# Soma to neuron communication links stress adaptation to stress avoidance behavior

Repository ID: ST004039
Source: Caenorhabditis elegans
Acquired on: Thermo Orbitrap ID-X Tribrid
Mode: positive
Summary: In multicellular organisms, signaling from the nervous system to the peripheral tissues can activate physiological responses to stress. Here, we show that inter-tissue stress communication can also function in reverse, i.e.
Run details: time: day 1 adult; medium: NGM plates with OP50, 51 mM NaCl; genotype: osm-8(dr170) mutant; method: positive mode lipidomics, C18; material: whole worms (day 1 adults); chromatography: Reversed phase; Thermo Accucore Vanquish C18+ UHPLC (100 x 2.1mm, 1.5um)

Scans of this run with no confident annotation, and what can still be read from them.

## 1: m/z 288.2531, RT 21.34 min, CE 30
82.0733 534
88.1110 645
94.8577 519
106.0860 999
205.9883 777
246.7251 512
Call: The ion is C16H34NO3+. Much of the strong signal is not assigned to this ion.

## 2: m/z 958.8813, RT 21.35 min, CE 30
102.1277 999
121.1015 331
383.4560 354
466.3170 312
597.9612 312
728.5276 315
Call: The ion is C61H116NO6+. Class: Glycerolipids. A better scan would help confirm this. Confidence 0.96.
Peak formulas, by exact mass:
- 121.1015: C9H13+

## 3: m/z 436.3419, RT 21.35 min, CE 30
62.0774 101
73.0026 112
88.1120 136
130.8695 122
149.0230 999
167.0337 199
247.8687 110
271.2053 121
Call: Ion formula probably C26H46NO4+. Confidence 0.82.
Structure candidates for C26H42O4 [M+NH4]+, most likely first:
- 0.14 Dinonyl phthalate, CCCCCCCCCOC(=O)c1ccccc1C(=O)OCCCCCCCCC
- 0.07 bis(2-ethylheptyl) benzene-1,2-dicarboxylate, CCCCCC(CC)COC(=O)c1ccccc1C(=O)OCC(CC)CCCCC
- 0.04 2-octadecoxycarbonylbenzoic acid, CCCCCCCCCCCCCCCCCCOC(=O)c1ccccc1C(=O)O
- 0.04 Octyl decyl phthalate, CCCCCCCCCCOC(=O)c1ccccc1C(=O)OCCCCCCCC
- 0.71 something else
Peak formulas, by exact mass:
- 149.0230: C8H5O3+
- 167.0337: C8H7O4+

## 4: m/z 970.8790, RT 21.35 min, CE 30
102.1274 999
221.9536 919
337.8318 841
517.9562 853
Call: Ion formula probably C62H116NO6+. Much of the strong signal is not assigned to this ion.

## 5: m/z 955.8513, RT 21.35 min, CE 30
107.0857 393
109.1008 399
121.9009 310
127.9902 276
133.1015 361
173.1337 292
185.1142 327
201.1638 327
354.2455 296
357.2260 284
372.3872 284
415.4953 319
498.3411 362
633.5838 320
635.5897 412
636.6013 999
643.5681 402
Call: Ion formula probably C61H112NO6+. What was isolated is the M+1 isotope of that ion.

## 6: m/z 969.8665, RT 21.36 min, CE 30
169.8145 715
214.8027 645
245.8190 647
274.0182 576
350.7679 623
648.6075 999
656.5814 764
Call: The ion is C62H114NO6+. What was isolated is the M+1 isotope of that ion.

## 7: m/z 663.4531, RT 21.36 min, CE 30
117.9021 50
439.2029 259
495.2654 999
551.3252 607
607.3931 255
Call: Likely Tris(2,4-di-tert-butylphenyl)phosphate, CC(C)(C)c1ccc(OP(=O)(Oc2ccc(C(C)(C)C)cc2C(C)(C)C)Oc2ccc(C(C)(C)C)cc2C(C)(C)C)c(C(C)(C)C)c1 (C42H63O4P, [M+H]+). Class: Organic phosphoric acids and derivatives. Confidence 0.80.
Structure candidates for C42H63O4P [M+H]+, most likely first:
- 0.80 Tris(2,4-di-tert-butylphenyl)phosphate, CC(C)(C)c1ccc(OP(=O)(Oc2ccc(C(C)(C)C)cc2C(C)(C)C)Oc2ccc(C(C)(C)C)cc2C(C)(C)C)c(C(C)(C)C)c1
- 0.04 tris(3,5-ditert-butylphenyl) phosphate, CC(C)(C)c1cc(OP(=O)(Oc2cc(C(C)(C)C)cc(C(C)(C)C)c2)Oc2cc(C(C)(C)C)cc(C(C)(C)C)c2)cc(C(C)(C)C)c1
- 0.16 something else
Peak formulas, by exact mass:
- 439.2029: C26H32O4P+
- 495.2654: C30H40O4P+

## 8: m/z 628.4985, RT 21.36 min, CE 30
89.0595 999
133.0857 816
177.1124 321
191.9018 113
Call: [M+NH4]+ of C32H66O10; a weak lead is CCCCCCCCCCCCCCOCCOCCOCCOCCOCCOCCOCCOCCOCCO or something close to it. Class: Organooxygen compounds. Confidence 0.65.
Structure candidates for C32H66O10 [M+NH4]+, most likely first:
- 0.65 CCCCCCCCCCCCCCOCCOCCOCCOCCOCCOCCOCCOCCOCCO
- 0.35 something else
Peak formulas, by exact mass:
- 89.0595: C4H9O2+
- 133.0857: C6H13O3+
- 177.1124: C8H17O4+

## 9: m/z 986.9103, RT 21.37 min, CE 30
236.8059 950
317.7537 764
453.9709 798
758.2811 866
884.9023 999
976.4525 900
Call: Ion formula probably C63H120NO6+. Much of the strong signal is not assigned to this ion.

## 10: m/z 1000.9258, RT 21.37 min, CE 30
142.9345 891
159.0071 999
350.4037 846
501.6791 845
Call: Ion formula probably C64H122NO6+. A better scan would help confirm this. Much of the strong signal is not assigned to this ion.

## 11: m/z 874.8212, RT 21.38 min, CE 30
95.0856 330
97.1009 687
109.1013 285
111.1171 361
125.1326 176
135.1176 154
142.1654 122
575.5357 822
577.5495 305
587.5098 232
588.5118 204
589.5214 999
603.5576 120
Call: Ion formula probably C56H108NO5+. A better scan would help confirm this.

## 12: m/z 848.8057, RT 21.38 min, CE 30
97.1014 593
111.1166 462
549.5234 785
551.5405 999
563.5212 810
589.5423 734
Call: Ion formula probably C54H106NO5+. A better scan would help confirm this. Confidence 0.86.
Peak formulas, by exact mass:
- 97.1014: C7H13+
- 111.1166: C8H15+
- 549.5234: C36H69O3+
- 589.5423: C38H71NO3+•

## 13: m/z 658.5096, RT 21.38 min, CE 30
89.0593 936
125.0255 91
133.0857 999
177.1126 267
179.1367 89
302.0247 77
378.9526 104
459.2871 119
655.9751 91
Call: Likely formula C33H68O11 ([M+NH4]+, ion C33H72NO11+). Class: Organooxygen compounds. Confidence 0.77.
Structure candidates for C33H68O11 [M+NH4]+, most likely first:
- 0.23 C13-Alcohol-10-ethoxylate, CCCCCCCCCCCCCOCCOCCOCCOCCOCCOCCOCCOCCOCCOCCO
- 0.20 CCCCCCCCCCCC(C)OCCOCCOCCOCCOCCOCCOCCOCCOCCOCCO
- 0.05 CC(C)CCCCCCCCCCOCCOCCOCCOCCOCCOCCOCCOCCOCCOCCO
- 0.52 something else
Peak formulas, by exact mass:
- 89.0593: C4H9O2+
- 133.0857: C6H13O3+
- 177.1126: C8H17O4+

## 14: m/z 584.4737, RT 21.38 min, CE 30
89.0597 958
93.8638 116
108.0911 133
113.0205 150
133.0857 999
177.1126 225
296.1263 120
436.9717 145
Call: [M+NH4]+ of C30H62O9; a weak lead is CCCCCCCCCCCCCCOCCOCCOCCOCCOCCOCCOCCOCCO or something close to it. Class: Organooxygen compounds. Confidence 0.58.
Structure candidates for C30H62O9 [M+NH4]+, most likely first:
- 0.58 CCCCCCCCCCCCCCOCCOCCOCCOCCOCCOCCOCCOCCO
- 0.42 something else
Peak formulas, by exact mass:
- 89.0597: C4H9O2+
- 133.0857: C6H13O3+
- 177.1126: C8H17O4+

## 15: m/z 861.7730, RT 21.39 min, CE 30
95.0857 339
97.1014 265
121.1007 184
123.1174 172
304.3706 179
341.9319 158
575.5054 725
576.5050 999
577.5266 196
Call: The ion is C54H102NO6+. What was isolated is the M+1 isotope of that ion.

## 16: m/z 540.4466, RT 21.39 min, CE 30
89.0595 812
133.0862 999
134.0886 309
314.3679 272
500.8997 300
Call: Likely formula C28H58O8 ([M+NH4]+, ion C28H62NO8+). Confidence 0.72.
Structure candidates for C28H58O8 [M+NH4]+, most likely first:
- 0.26 CCCCCCCCCCCCCCOCCOCCOCCOCCOCCOCCOCCO
- 0.74 something else

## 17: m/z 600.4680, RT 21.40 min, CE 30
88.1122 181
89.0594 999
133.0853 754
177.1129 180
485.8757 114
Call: [M+NH4]+ of C30H62O10; a weak lead is Polidocanol, CCCCCCCCCCCCOCCOCCOCCOCCOCCOCCOCCOCCOCCO or something close to it. Class: Organooxygen compounds. Confidence 0.61.
Structure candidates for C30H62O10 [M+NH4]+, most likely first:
- 0.61 Polidocanol, CCCCCCCCCCCCOCCOCCOCCOCCOCCOCCOCCOCCOCCO
- 0.39 something else
Peak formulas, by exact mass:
- 89.0594: C4H9O2+
- 133.0853: C6H13O3+

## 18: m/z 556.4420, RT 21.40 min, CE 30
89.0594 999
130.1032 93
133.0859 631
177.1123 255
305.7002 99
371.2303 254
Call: [M+NH4]+ of C28H58O9; probably Octaethylene glycol monododecyl ether, CCCCCCCCCCCCOCCOCCOCCOCCOCCOCCOCCOCCO or a near isomer. Class: Organooxygen compounds. Confidence 0.75.
Structure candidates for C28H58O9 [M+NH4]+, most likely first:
- 0.75 Octaethylene glycol monododecyl ether, CCCCCCCCCCCCOCCOCCOCCOCCOCCOCCOCCOCCO
- 0.25 something else
Peak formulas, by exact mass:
- 89.0594: C4H9O2+
- 133.0859: C6H13O3+
- 177.1123: C8H17O4+

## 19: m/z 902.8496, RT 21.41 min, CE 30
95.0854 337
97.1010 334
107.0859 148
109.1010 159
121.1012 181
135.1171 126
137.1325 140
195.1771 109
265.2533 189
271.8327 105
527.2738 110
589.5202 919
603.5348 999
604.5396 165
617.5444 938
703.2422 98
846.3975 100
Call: The ion is C58H112NO5+. A better scan would help confirm this. The spectrum may be mixed.
